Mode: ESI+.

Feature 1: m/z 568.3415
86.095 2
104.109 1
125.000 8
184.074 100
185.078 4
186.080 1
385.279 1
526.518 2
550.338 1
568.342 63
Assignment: Likely the lipid LPC 22:6 (C30H50NO7P, [M+H]+). tR 7.9 min.
Fragment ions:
568.342 C30H51NO7P+ precursor
184.074 C5H15NO4P+
125.000 C2H6O4P+

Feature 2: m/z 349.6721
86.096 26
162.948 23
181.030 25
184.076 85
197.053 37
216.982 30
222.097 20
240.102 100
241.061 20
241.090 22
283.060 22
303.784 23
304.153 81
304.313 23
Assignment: By mass alone: 86.096 C5H12N+. tR 7.9 min.

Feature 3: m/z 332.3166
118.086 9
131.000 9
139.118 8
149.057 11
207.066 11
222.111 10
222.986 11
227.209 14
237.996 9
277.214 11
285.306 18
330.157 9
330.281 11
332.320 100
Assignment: By mass alone: 118.086 C5H12NO2+. tR 7.9 min.

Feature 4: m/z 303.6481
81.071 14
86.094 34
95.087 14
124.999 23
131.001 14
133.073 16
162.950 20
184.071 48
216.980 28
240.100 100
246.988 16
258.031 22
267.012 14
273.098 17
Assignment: By mass alone: 95.087 C7H11+, 81.071 C6H9+. tR 7.9 min.

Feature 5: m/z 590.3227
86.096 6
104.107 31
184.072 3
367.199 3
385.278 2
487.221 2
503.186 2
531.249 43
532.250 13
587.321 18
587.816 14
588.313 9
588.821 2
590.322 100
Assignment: Likely the lipid LPC 22:6 (C30H50NO7P, [M+Na]+). This scan alone may not settle the call. tR 8.0 min.
Fragment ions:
590.322 C30H50NNaO7P+ precursor
531.249 C27H41NaO7P+
487.221 C25H37NaO6P+
104.107 C5H14NO+
86.096 C5H12N+

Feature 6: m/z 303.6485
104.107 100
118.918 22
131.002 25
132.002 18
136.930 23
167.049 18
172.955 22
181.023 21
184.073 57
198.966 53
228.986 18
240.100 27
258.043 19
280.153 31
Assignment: No confident match or formula. tR 8.0 min.

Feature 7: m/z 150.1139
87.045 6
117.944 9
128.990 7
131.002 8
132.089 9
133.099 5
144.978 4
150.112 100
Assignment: Ion formula probably C6H16NO3+. This scan alone may not settle the call. tR 8.0 min.

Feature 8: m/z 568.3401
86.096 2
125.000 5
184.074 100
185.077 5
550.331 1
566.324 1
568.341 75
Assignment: Likely the lipid LPC 22:6 (C30H50NO7P, [M+H]+). tR 7.9 min.
Fragment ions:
568.341 C30H51NO7P+ precursor
184.074 C5H15NO4P+
125.000 C2H6O4P+

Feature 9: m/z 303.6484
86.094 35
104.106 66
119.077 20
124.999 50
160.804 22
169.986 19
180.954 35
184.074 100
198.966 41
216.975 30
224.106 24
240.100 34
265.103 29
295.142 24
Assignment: Unknown. tR 8.0 min.

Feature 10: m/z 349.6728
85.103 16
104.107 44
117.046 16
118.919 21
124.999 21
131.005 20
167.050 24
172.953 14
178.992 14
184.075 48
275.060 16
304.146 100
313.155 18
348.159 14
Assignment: By mass alone: 104.107 C5H14NO+, 85.103 C6H13+. Commonly read as 104.107 (choline), though other structures fit. tR 8.0 min.

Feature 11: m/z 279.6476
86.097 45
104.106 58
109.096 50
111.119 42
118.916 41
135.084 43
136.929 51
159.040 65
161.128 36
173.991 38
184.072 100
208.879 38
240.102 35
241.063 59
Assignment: No confident match or formula. tR 8.0 min.

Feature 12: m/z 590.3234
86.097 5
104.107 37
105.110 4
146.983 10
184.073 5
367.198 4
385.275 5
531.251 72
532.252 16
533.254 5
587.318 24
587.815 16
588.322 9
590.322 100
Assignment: Likely the lipid LPC 22:6 (C30H50NO7P, [M+Na]+). tR 8.0 min.
Fragment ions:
590.322 C30H50NNaO7P+ precursor
531.251 C27H41NaO7P+
146.983 C2H5NaO4P+
104.107 C5H14NO+
86.097 C5H12N+

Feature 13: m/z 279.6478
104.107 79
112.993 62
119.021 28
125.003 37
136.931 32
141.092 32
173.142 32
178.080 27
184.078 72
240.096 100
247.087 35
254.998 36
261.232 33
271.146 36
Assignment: No confident match or formula. tR 7.9 min.

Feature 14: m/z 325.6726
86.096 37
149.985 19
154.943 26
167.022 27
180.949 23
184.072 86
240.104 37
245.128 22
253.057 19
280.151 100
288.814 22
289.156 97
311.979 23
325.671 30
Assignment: By mass alone: 86.096 C5H12N+. tR 8.0 min.

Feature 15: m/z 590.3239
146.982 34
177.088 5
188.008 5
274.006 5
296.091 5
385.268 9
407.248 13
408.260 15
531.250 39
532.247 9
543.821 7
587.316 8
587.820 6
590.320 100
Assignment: Tentatively the lipid LPC 22:6 (C30H50NO7P, [M+Na]+). tR 7.9 min.
Fragment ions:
590.320 C30H50NNaO7P+ precursor
532.247 C26H40NNaO7P+
531.250 C27H41NaO7P+
188.008 C4H8NNaO4P+
177.088 C9H14NaO2+
146.982 C2H5NaO4P+

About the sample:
Organism: Mus musculus
Instrument: Bruker impact HD (Q-TOF)
Sample: material: maternal liver; time: embryonic day 17.5
Title: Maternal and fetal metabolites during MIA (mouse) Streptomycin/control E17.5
